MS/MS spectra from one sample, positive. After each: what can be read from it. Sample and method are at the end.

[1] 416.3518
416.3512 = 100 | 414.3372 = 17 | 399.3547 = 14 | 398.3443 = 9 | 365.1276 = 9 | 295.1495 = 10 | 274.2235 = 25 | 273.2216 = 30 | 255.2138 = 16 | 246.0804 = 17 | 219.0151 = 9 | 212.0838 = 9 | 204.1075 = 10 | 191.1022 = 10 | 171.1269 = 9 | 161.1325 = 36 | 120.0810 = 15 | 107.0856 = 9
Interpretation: [M+H]+ of C27H45NO2; best candidate, uncertain: Tomatidine, CC1CCC2(NC1)OC1CC3C4CCC5CC(O)CCC5(C)C4CCC3(C)C1C2C. RT 5.4 min.

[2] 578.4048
578.4045 = 98 <C33H56NO7+ (precursor)> | 576.6334 = 10 | 561.4093 = 7 | 560.4030 = 16 | 525.2949 = 9 | 436.2827 = 8 | 418.3388 = 9 | 417.3342 = 19 <C27H45O3+> | 274.2242 = 26 | 273.2217 = 100 <C19H29O+> | 256.2130 = 10 | 255.2111 = 52 <C19H27+> | 211.1417 = 7 | 163.1149 = 8 | 161.1319 = 22 <C12H17+> | 147.1169 = 12 <C11H15+> | 109.0278 = 8 <C6H5O2+> | 97.0269 = 11 <C5H5O2+>
Interpretation: Ion formula probably C33H56NO7+. This scan alone may not settle the call. RT 5.4 min.

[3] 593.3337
593.3333 = 33 <C33H45N4O6+ (precursor)> | 591.3114 = 3 | 471.2691 = 5 | 470.2636 = 27 | 469.2550 = 20 <C28H37O6+> | 468.2486 = 20 | 466.2318 = 2 | 346.1801 = 3 | 345.1768 = 35 | 344.1727 = 100 | 343.1653 = 61 | 325.1534 = 2 | 303.1668 = 5 <C12H23N4O5+> | 286.1581 = 2 | 285.1594 = 2 | 271.1476 = 3 | 180.1033 = 2 | 133.0888 = 2
Interpretation: Ion C33H45N4O6+, likely [M+H]+ of C33H44N4O6; structure open. RT 5.4 min.
Candidates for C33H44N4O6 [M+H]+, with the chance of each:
- CCC1=C(C)C(=O)NC1CC1=NC(=Cc2[nH]c(CC3NC(=O)C(CC)C3C)c(C)c2CCC(=O)O)C(CCC(=O)O)=C1C (in silico), p=0.12
- CCC=C(C)C(Cc1[nH]c(C=C2N=C(CC3NC(=O)C(C)=C3CC)C(C)=C2CCC(=O)O)c(CCC(=O)O)c1C)NC=O, p=0.04
- none of these, p=0.84

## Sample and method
Source: Homo sapiens
Acquired on: maXis
Study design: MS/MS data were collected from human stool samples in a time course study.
Method: maXis instrument, MS/MS
Material: stool
Study: Human Stool Study from Human Stool
Tags: Human, Time Course, Stool
Accession: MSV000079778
